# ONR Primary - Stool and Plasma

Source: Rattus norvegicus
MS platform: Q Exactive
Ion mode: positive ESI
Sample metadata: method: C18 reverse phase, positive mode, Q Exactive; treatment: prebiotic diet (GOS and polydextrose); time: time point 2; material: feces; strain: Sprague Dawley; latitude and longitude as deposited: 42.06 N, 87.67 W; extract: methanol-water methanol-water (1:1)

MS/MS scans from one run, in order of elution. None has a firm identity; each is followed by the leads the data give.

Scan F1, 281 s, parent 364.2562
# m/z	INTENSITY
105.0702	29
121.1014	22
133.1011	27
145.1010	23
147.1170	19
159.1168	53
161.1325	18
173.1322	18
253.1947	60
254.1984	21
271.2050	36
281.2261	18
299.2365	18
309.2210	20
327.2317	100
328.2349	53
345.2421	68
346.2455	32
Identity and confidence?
C22H35O4+; most likely C22H34O4 as [M+H]+. No structure assigned. Likely class: Steroids and steroid derivatives. What was isolated is the M+1 isotope of that ion. Estimated probability 0.79.

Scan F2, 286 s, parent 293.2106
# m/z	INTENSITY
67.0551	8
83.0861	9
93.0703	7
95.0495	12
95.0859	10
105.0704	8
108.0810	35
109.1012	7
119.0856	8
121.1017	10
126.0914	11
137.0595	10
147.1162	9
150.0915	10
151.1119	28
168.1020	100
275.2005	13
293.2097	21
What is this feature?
Ion formula C18H29O3+; adduct and structure open. Some main peaks are unassigned, so the spectrum may be mixed.

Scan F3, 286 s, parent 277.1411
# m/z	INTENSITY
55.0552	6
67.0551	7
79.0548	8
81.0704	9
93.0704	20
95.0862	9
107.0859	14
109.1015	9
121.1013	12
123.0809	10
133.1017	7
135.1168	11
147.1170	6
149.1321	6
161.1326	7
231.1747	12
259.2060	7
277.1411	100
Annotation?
C14H22NaO4+; most likely C14H22O4 as [M+Na]+. No structure assigned. Estimated probability 0.86.
Annotated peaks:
  m/z 55.0552 C4H7+
  m/z 67.0551 C5H7+
  m/z 79.0548 C6H7+
  m/z 81.0704 C6H9+
  m/z 93.0704 C7H9+
  m/z 95.0862 C7H11+
  m/z 107.0859 C8H11+
  m/z 109.1015 C8H13+
  m/z 121.1013 C9H13+
  m/z 123.0809 C8H11O+
  m/z 133.1017 C10H13+
  m/z 135.1168 C10H15+
  m/z 147.1170 C11H15+
  m/z 149.1321 C11H17+
  m/z 161.1326 C12H17+
  m/z 277.1411 precursor

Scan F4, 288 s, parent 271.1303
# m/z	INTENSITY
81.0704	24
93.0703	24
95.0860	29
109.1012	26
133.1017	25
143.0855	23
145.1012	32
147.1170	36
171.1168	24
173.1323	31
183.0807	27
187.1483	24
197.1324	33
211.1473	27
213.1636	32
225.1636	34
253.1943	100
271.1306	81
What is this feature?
Ion formula C15H20NaO3+; adduct and structure open. Another ion of the same compound would help confirm this. Estimated probability 0.96.
Annotated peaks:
  m/z 81.0704 C6H9+
  m/z 93.0703 C7H9+
  m/z 95.0860 C7H11+
  m/z 109.1012 C8H13+
  m/z 133.1017 C10H13+
  m/z 143.0855 C11H11+
  m/z 145.1012 C11H13+
  m/z 147.1170 C11H15+
  m/z 171.1168 C13H15+
  m/z 173.1323 C13H17+
  m/z 183.0807 C13H11O+
  m/z 187.1483 C14H19+
  m/z 197.1324 C15H17+
  m/z 271.1306 precursor

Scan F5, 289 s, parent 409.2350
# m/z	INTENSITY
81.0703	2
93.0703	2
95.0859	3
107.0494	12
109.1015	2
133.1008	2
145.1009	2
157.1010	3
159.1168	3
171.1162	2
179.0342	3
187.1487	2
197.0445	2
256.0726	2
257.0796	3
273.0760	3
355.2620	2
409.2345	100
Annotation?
Best ion formula, uncertain: C24H34NaO4+. A better scan would help confirm this. Estimated probability 0.69.
Candidates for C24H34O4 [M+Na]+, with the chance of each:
  Bufalin, CC12CCC(O)CC1CCC1C2CCC2(C)C(c3ccc(=O)oc3)CCC12O 0.21
  something else 0.79
Annotated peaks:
  m/z 81.0703 C6H9+
  m/z 93.0703 C7H9+
  m/z 95.0859 C7H11+
  m/z 107.0494 C7H7O+
  m/z 109.1015 C8H13+
  m/z 133.1008 C10H13+
  m/z 145.1009 C11H13+
  m/z 157.1010 C12H13+
  m/z 159.1168 C12H15+
  m/z 171.1162 C13H15+
  m/z 179.0342 C9H7O4+
  m/z 187.1487 C14H19+
  m/z 257.0796 C13H14NaO4+
  m/z 409.2345 precursor

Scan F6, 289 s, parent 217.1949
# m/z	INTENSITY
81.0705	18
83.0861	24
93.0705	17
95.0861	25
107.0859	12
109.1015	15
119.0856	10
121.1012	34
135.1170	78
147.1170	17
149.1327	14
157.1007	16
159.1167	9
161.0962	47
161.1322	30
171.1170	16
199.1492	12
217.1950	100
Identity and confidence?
Ion formula C16H25+; adduct and structure open. A better scan would help confirm this. Estimated probability 0.98.
Annotated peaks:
  m/z 81.0705 C6H9+
  m/z 83.0861 C6H11+
  m/z 93.0705 C7H9+
  m/z 95.0861 C7H11+
  m/z 107.0859 C8H11+
  m/z 109.1015 C8H13+
  m/z 119.0856 C9H11+
  m/z 121.1012 C9H13+
  m/z 135.1170 C10H15+
  m/z 147.1170 C11H15+
  m/z 149.1327 C11H17+
  m/z 159.1167 C12H15+
  m/z 161.1322 C12H17+
  m/z 217.1950 precursor

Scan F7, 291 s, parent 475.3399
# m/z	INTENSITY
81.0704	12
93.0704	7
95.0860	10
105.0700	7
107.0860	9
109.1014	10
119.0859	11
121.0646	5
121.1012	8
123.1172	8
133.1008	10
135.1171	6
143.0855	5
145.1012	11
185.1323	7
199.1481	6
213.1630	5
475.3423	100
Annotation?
Ion formula C29H47O5+; adduct and structure open. A better scan would help confirm this. Estimated probability 0.92.
Annotated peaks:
  m/z 81.0704 C6H9+
  m/z 93.0704 C7H9+
  m/z 95.0860 C7H11+
  m/z 105.0700 C8H9+
  m/z 107.0860 C8H11+
  m/z 109.1014 C8H13+
  m/z 119.0859 C9H11+
  m/z 121.0646 C8H9O+
  m/z 121.1012 C9H13+
  m/z 123.1172 C9H15+
  m/z 133.1008 C10H13+
  m/z 135.1171 C10H15+
  m/z 143.0855 C11H11+
  m/z 145.1012 C11H13+
  m/z 185.1323 C14H17+
  m/z 199.1481 C15H19+
  m/z 475.3423 precursor

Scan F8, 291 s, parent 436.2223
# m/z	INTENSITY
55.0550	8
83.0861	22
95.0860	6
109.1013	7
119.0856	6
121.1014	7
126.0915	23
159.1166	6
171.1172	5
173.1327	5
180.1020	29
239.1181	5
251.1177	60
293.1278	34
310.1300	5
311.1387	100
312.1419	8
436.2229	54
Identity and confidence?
Small ions: 159.1166 C12H15+, 126.0915 C7H12NO+, 121.1014 C9H13+, 119.0856 C9H11+, 109.1013 C8H13+, 95.0860 C7H11+, 83.0861 C6H11+. Formula candidates: C25H30N3O4+ 0.43. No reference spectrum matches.

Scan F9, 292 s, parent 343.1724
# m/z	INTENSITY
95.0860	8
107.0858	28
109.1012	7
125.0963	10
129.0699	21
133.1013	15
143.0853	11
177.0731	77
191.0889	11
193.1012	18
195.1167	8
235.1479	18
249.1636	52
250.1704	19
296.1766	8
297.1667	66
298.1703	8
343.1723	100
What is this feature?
Best ion formula, uncertain: C21H27O2S+. Estimated probability 0.58.
Annotated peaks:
  m/z 95.0860 C7H11+
  m/z 107.0858 C8H11+
  m/z 109.1012 C8H13+
  m/z 125.0963 C8H13O+
  m/z 129.0699 C10H9+
  m/z 133.1013 C10H13+
  m/z 143.0853 C11H11+
  m/z 177.0731 C11H13S+
  m/z 191.0889 C12H15S+
  m/z 193.1012 C15H13+
  m/z 195.1167 C15H15+
  m/z 235.1479 C18H19+
  m/z 249.1636 C19H21+
  m/z 296.1766 C20H24O2+•
  m/z 297.1667 C20H25S+
  m/z 343.1723 precursor

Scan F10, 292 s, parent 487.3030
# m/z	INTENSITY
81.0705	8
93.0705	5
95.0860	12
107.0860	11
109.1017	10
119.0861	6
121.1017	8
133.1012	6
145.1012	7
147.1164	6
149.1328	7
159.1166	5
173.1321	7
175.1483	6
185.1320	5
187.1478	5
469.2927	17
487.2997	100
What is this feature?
Neutral losses: H2O to 469.2927. Formula candidates: C27H44NaO6+ 0.68; C24H48KO7+ 0.16; C22H48O9P+ 0.10. Top candidate: [M+Na]+ of C27H44O6. Assuming C27H44NaO6+: peaks explained: 469.2927 C27H42NaO5+, 187.1478 C14H19+, 185.1320 C14H17+, 175.1483 C13H19+, 173.1321 C13H17+, 159.1166 C12H15+, 149.1328 C11H17+, 147.1164 C11H15+, 145.1012 C11H13+, 133.1012 C10H13+, 121.1017 C9H13+, 119.0861 C9H11+, 109.1017 C8H13+, 107.0860 C8H11+, 95.0860 C7H11+, 93.0705 C7H9+, 81.0705 C6H9+. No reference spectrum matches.

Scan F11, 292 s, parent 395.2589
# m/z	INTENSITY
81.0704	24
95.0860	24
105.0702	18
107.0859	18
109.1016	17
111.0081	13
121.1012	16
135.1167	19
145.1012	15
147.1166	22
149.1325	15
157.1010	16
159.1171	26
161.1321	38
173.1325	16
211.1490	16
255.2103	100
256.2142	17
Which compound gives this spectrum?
Best ion formula, uncertain: C26H35O3+. Another ion of the same compound would help confirm this. Estimated probability 0.63.
Annotated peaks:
  m/z 81.0704 C6H9+
  m/z 95.0860 C7H11+
  m/z 105.0702 C8H9+
  m/z 107.0859 C8H11+
  m/z 109.1016 C8H13+
  m/z 111.0081 C5H3O3+
  m/z 121.1012 C9H13+
  m/z 135.1167 C10H15+
  m/z 145.1012 C11H13+
  m/z 147.1166 C11H15+
  m/z 149.1325 C11H17+
  m/z 157.1010 C12H13+
  m/z 159.1171 C12H15+
  m/z 161.1321 C12H17+
  m/z 173.1325 C13H17+
  m/z 211.1490 C16H19+
  m/z 255.2103 C19H27+

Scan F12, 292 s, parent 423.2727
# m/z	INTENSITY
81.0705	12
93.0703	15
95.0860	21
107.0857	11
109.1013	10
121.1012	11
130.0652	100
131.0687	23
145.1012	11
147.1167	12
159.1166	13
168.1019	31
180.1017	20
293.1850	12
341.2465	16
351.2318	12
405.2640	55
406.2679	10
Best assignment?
Ion formula C24H39O6+; adduct and structure open. A better scan would help confirm this.

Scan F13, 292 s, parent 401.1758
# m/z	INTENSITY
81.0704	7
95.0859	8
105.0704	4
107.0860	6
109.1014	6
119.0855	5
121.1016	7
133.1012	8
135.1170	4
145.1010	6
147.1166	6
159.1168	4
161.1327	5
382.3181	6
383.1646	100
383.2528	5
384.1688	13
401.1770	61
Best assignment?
Formula candidates: C26H25O4+ 0.55. Assuming C26H25O4+: fragment formulas: 383.1646 C26H23O3+, 161.1327 C12H17+, 159.1168 C12H15+, 147.1166 C11H15+, 145.1010 C11H13+, 135.1170 C10H15+, 133.1012 C10H13+, 121.1016 C9H13+, 119.0855 C9H11+, 109.1014 C8H13+, 107.0860 C8H11+, 105.0704 C8H9+, 95.0859 C7H11+, 81.0704 C6H9+. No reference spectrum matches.

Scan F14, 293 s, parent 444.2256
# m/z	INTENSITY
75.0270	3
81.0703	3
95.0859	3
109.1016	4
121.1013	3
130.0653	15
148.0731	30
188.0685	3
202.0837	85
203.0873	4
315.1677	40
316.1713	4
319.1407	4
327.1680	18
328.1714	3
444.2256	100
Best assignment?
Best ion formula, uncertain: C25H31N3NaO3+. Estimated probability 0.89.
Annotated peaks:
  m/z 109.1016 C8H13+
  m/z 130.0653 C9H8N+
  m/z 148.0731 C7H11NNaO+
  m/z 202.0837 C10H13NNaO2+
  m/z 315.1677 C16H24N2NaO3+
  m/z 327.1680 C17H24N2NaO3+
  m/z 444.2256 precursor

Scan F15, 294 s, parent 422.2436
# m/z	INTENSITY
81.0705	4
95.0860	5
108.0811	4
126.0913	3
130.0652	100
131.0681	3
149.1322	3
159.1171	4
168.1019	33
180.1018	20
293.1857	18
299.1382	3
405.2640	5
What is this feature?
C25H32N3O3+; most likely C25H31N3O3 as [M+H]+. No structure assigned. Estimated probability 0.75.
Annotated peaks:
  m/z 81.0705 C6H9+
  m/z 95.0860 C7H11+
  m/z 108.0811 C7H10N+
  m/z 130.0652 C9H8N+
  m/z 159.1171 C12H15+
  m/z 168.1019 C9H14NO2+
  m/z 180.1018 C10H14NO2+
  m/z 293.1857 C16H25N2O3+

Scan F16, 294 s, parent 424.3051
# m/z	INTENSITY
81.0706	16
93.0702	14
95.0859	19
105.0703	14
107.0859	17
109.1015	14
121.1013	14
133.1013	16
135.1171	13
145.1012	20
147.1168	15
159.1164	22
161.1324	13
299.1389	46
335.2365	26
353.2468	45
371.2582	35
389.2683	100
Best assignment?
[M+NH4]+ of C24H38O5; a weak lead is CC(CCC(=O)O)C1CCC2C3C(=O)C(O)C4CC(O)CCC4(C)C3CCC12C or something close to it. Likely class: Steroids and steroid derivatives. Estimated probability 0.57.
Annotated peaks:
  m/z 81.0706 C6H9+
  m/z 93.0702 C7H9+
  m/z 95.0859 C7H11+
  m/z 105.0703 C8H9+
  m/z 107.0859 C8H11+
  m/z 109.1015 C8H13+
  m/z 121.1013 C9H13+
  m/z 133.1013 C10H13+
  m/z 135.1171 C10H15+
  m/z 145.1012 C11H13+
  m/z 147.1168 C11H15+
  m/z 159.1164 C12H15+
  m/z 161.1324 C12H17+
  m/z 335.2365 C24H31O+
  m/z 353.2468 C24H33O2+
  m/z 371.2582 C24H35O3+
  m/z 389.2683 C24H37O4+

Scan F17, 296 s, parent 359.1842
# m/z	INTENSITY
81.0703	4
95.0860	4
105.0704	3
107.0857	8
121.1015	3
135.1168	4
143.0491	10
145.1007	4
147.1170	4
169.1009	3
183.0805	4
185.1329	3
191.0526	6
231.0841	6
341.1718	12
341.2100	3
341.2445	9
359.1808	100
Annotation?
Small ions: 169.1009 C13H13+, 147.1170 C11H15+, 135.1168 C10H15+, 121.1015 C9H13+, 107.0857 C8H11+, 105.0704 C8H9+, 95.0860 C7H11+, 81.0703 C6H9+. No formula scored well. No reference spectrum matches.

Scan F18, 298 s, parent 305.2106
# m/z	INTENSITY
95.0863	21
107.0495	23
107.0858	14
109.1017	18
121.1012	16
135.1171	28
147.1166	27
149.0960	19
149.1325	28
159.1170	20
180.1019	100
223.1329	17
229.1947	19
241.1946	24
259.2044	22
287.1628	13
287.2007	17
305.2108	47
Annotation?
Ion formula C19H29O3+; adduct and structure open. Estimated probability 1.00.
Annotated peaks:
  m/z 95.0863 C7H11+
  m/z 107.0495 C7H7O+
  m/z 107.0858 C8H11+
  m/z 109.1017 C8H13+
  m/z 121.1012 C9H13+
  m/z 135.1171 C10H15+
  m/z 147.1166 C11H15+
  m/z 149.0960 C10H13O+
  m/z 149.1325 C11H17+
  m/z 159.1170 C12H15+
  m/z 223.1329 C13H19O3+
  m/z 229.1947 C17H25+
  m/z 241.1946 C18H25+
  m/z 287.2007 C19H27O2+
  m/z 305.2108 precursor

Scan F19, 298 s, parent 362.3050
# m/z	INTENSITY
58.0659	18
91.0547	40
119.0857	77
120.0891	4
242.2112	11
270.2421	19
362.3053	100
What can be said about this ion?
[M]+ of C23H40NO2; a weak lead is C[N+](C)(CCCCCCCCCCCCCC(=O)O)Cc1ccccc1 or something close to it. Estimated probability 0.66.
Candidates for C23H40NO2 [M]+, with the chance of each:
  C[N+](C)(CCCCCCCCCCCCCC(=O)O)Cc1ccccc1 0.66
  something else 0.34
Annotated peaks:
  m/z 58.0659 C3H8N+
  m/z 91.0547 C7H7+
  m/z 119.0857 C9H11+
  m/z 242.2112 C14H28NO2+
  m/z 270.2421 C16H32NO2+
  m/z 362.3053 precursor

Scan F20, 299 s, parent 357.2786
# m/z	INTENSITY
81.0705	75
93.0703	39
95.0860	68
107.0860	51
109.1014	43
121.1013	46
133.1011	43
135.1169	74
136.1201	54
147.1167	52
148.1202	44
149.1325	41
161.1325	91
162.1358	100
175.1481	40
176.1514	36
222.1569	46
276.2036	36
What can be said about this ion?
Ion formula C24H37O2+; adduct and structure open. Estimated probability 0.92.
Annotated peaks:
  m/z 81.0705 C6H9+
  m/z 93.0703 C7H9+
  m/z 95.0860 C7H11+
  m/z 107.0860 C8H11+
  m/z 109.1014 C8H13+
  m/z 121.1013 C9H13+
  m/z 133.1011 C10H13+
  m/z 135.1169 C10H15+
  m/z 147.1167 C11H15+
  m/z 149.1325 C11H17+
  m/z 161.1325 C12H17+
  m/z 175.1481 C13H19+

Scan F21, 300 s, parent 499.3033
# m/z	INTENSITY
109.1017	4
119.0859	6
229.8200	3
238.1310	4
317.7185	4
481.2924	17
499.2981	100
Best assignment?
Neutral losses: H2O to 481.2924. Small ions: 119.0859 C9H11+, 109.1017 C8H13+. No formula scored well. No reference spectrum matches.

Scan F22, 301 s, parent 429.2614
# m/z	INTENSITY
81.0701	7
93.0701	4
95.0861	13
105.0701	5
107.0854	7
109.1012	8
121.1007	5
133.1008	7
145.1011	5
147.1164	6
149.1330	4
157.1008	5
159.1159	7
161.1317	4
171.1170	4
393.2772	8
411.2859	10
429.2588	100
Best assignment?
Small ions: 171.1170 C13H15+, 149.1330 C11H17+, 147.1164 C11H15+, 145.1011 C11H13+, 133.1008 C10H13+, 109.1012 C8H13+, 107.0854 C8H11+, 105.0701 C8H9+, 95.0861 C7H11+, 93.0701 C7H9+, 81.0701 C6H9+. No formula scored well. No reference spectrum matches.

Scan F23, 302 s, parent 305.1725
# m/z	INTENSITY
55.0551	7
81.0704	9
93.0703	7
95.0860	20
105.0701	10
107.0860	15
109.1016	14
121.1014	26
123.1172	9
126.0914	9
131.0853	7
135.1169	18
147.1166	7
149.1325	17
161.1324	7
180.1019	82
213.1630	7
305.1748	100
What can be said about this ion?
Best ion formula, uncertain: C18H25O4+. Estimated probability 0.74.
Annotated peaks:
  m/z 55.0551 C4H7+
  m/z 81.0704 C6H9+
  m/z 93.0703 C7H9+
  m/z 95.0860 C7H11+
  m/z 105.0701 C8H9+
  m/z 107.0860 C8H11+
  m/z 109.1016 C8H13+
  m/z 121.1014 C9H13+
  m/z 123.1172 C9H15+
  m/z 131.0853 C10H11+
  m/z 135.1169 C10H15+
  m/z 147.1166 C11H15+
  m/z 149.1325 C11H17+
  m/z 161.1324 C12H17+
  m/z 305.1748 precursor

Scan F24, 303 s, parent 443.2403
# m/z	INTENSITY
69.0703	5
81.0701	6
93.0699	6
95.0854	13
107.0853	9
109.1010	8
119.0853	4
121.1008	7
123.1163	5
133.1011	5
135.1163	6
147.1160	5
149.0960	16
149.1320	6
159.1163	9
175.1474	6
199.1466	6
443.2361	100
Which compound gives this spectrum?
Small ions: 133.1011 C10H13+, 121.1008 C9H13+, 119.0853 C9H11+, 109.1010 C8H13+, 107.0853 C8H11+, 95.0854 C7H11+, 93.0699 C7H9+, 81.0701 C6H9+, 69.0703 C5H9+. No formula scored well. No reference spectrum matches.

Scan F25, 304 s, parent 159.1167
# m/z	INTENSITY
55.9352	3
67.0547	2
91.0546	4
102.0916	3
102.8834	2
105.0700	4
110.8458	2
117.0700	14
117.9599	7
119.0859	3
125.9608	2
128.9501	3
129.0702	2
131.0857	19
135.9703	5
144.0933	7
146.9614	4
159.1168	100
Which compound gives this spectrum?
Best ion formula, uncertain: C12H15+. Estimated probability 0.82.
Annotated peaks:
  m/z 67.0547 C5H7+
  m/z 91.0546 C7H7+
  m/z 105.0700 C8H9+
  m/z 117.0700 C9H9+
  m/z 119.0859 C9H11+
  m/z 129.0702 C10H9+
  m/z 131.0857 C10H11+
  m/z 144.0933 C11H12+•
  m/z 159.1168 precursor
